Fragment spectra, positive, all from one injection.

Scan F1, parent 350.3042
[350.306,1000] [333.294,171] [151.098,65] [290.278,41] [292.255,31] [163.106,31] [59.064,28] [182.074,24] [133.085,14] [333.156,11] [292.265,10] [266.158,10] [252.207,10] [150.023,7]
Tentative composition C22H40NO2+. A better scan would help confirm this. Elutes at 2.6 min.

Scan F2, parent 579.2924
[301.139,1000][C16H22NaO4+] [579.295,278][C32H44NaO8+ (precursor)] [570.914,55]
Tentative composition C32H44NaO8+. Confidence 0.65. Elutes at 2.8 min.

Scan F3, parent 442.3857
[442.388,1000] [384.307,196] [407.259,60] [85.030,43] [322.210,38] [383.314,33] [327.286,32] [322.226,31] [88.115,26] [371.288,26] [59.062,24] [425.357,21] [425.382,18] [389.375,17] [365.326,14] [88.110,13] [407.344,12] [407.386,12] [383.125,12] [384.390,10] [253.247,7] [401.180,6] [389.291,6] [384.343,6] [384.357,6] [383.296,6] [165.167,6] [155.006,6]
Tentative composition C26H52NO4+. A better scan would help confirm this. Elutes at 2.7 min.

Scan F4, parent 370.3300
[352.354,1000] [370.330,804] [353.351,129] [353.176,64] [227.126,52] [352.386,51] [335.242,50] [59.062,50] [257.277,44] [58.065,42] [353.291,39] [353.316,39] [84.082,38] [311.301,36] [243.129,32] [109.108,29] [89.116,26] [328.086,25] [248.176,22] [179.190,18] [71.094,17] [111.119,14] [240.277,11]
Tentative composition C22H44NO3+. Another ion of the same compound would help confirm this. Elutes at 2.4 min.

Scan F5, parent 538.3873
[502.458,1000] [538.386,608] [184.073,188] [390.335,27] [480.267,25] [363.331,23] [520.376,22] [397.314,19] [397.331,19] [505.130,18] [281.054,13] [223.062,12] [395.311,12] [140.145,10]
Ion formula C27H57NO7P+; adduct and structure open. A better scan would help confirm this. Much of the strong signal is not assigned to this ion. Elutes at 2.7 min.

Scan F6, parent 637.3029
[637.303,1000][C33H51O8P2+ (precursor)] [581.243,406][C29H43O8P2+] [525.176,112][C25H35O8P2+] [393.085,44][C15H23O8P2+] [337.024,33] [469.119,24][C21H27O8P2+] [577.229,7]
Tentative composition C33H51O8P2+. Another ion of the same compound would help confirm this. Confidence 0.67. Elutes at 2.7 min.

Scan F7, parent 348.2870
[348.288,1000][C20H39NNaO2+ (precursor)] [313.274,487] [331.283,315] [239.234,152] [331.001,51] [257.247,43][C16H33O2+] [85.102,21] [113.061,21] [331.188,12] [176.982,12] [163.111,12] [71.085,11] [135.076,11] [123.115,10] [88.114,9] [331.236,8] [81.067,8] [57.071,8] [109.098,7] [165.165,6] [141.121,5] [135.112,5]
C20H39NNaO2+; most likely C20H39NO2 as [M+Na]+. No structure assigned. Another ion of the same compound would help confirm this. Confidence 0.70. Elutes at 2.5 min.

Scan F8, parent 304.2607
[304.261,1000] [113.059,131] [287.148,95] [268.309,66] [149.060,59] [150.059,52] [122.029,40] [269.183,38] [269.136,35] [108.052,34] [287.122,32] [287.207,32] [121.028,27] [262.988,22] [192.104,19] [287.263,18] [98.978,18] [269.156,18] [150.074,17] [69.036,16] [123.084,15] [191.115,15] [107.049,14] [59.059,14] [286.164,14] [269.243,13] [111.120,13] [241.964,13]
Ion formula C18H35NNaO+; adduct and structure open. Another ion of the same compound would help confirm this. Elutes at 2.7 min.

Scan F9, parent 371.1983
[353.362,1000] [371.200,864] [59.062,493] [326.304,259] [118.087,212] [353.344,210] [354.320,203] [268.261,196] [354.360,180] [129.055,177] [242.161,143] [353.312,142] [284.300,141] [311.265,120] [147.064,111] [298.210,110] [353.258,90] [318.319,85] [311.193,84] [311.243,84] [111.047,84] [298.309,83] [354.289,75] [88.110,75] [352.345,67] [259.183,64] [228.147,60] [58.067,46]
By mass alone: 129.055 C6H9O3+, 118.087 C5H12NO2+. Elutes at 2.4 min.

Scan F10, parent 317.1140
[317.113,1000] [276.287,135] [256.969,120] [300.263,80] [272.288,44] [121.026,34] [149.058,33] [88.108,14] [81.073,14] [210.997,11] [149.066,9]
Tentative composition C16H22KO4+. Another ion of the same compound would help confirm this. Elutes at 2.6 min.

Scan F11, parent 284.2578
[284.256,1000][C17H34NO2+ (precursor)] [198.221,237][C13H28N+] [242.252,146] [228.237,39] [199.964,36] [88.112,35][C5H14N+] [224.242,33] [223.155,22] [183.114,20] [55.060,19] [84.081,13][C5H10N+] [83.087,13][C6H11+] [81.070,13][C6H9+] [138.964,13] [127.114,12] [70.065,12][C4H8N+] [267.178,12] [267.229,12] [57.070,11][C4H9+] [200.061,10] [88.079,10] [85.099,10] [71.086,9] [71.090,9] [60.051,9] [127.089,8] [85.107,7] [267.135,6]
Ion formula C17H34NO2+; adduct and structure open. A better scan would help confirm this. Confidence 0.93. Elutes at 2.6 min.

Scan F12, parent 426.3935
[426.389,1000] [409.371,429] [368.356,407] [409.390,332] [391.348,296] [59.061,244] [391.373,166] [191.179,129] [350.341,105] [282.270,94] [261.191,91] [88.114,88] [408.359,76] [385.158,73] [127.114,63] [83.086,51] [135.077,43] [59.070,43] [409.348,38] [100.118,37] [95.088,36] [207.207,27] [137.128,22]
By mass alone: 83.086 C6H11+, 59.061 C2H7N2+. Elutes at 2.6 min.

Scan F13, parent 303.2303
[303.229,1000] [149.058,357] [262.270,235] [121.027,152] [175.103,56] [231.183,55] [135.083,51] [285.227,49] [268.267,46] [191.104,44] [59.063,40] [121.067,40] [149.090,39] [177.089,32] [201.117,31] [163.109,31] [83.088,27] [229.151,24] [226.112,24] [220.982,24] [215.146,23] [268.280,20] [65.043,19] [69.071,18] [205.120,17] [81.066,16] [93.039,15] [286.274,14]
Tentative composition C20H31O2+. Elutes at 2.5 min.

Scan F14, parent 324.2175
[324.216,1000][C18H30NO4+ (precursor)] [279.159,500][C16H23O4+] [149.024,480][C8H5O3+] [205.081,325] [306.284,148] [264.000,103] [84.083,87] [247.241,67] [307.255,56] [307.276,56] [266.283,52] [97.062,47] [57.071,40][C4H9+] [148.118,39] [137.093,37] [113.067,34] [292.263,27] [242.239,25] [131.070,24][C6H11O3+] [279.089,18] [264.156,17] [228.234,16]
Ion formula C18H30NO4+; adduct and structure open. A better scan would help confirm this. Confidence 0.94. Elutes at 2.8 min.

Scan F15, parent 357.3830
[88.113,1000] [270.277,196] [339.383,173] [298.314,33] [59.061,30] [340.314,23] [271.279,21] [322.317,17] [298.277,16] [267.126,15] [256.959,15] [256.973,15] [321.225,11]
Formula candidates: C22H49N2O+ (score 0.61, explains 50%). If right, neutral C22H48N2O, [M+H]+. Under C22H49N2O+: fragments: 270.277 C17H36NO+, 88.113 C5H14N+. Elutes at 2.6 min.

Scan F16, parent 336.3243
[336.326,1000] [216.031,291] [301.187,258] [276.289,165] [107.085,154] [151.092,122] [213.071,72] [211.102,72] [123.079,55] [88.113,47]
Tentative composition C22H42NO+. A better scan would help confirm this. Elutes at 2.6 min.

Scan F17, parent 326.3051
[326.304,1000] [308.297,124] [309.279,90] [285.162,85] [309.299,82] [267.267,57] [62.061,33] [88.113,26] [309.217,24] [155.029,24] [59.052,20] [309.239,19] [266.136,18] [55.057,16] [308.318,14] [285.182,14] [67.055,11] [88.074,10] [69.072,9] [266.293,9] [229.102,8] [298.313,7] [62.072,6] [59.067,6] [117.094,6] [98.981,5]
Ion formula C20H40NO2+; adduct and structure open. Elutes at 2.6 min.

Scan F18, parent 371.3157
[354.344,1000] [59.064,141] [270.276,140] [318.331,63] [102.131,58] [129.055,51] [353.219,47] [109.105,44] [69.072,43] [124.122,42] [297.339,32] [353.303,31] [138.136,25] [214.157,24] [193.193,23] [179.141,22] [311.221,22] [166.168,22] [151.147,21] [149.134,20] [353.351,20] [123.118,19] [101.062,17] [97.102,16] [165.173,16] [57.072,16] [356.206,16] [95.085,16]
Tentative composition C22H43O4+. A better scan would help confirm this. Much of the strong signal is not assigned to this ion. Elutes at 2.7 min.

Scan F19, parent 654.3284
[637.303,1000][C33H51O8P2+] [581.241,359][C29H43O8P2+] [654.328,259][C33H54NO8P2+ (precursor)] [525.178,77][C25H35O8P2+] [337.027,18] [469.115,14] [393.084,11]
Tentatively CC(C)(C)c1ccc(OP2(=O)OCC3(CO2)COP(=O)(Oc2ccc(C(C)(C)C)cc2C(C)(C)C)OC3)c(C(C)(C)C)c1 (C33H50O8P2, [M+NH4]+). A better scan would help confirm this. Confidence 0.57. Elutes at 2.6 min.
Possible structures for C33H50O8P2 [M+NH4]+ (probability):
  0.57 CC(C)(C)c1ccc(OP2(=O)OCC3(CO2)COP(=O)(Oc2ccc(C(C)(C)C)cc2C(C)(C)C)OC3)c(C(C)(C)C)c1
  0.43 something else

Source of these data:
Organism or sample type: Mus musculus
Study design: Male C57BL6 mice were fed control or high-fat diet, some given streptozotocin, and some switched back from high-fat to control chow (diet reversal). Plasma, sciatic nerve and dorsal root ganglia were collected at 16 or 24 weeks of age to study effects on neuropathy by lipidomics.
Sample metadata: strain: C57BL/6; material: dorsal root ganglia; time: 16 weeks of age; treatment: high-fat diet plus streptozotocin
Dataset: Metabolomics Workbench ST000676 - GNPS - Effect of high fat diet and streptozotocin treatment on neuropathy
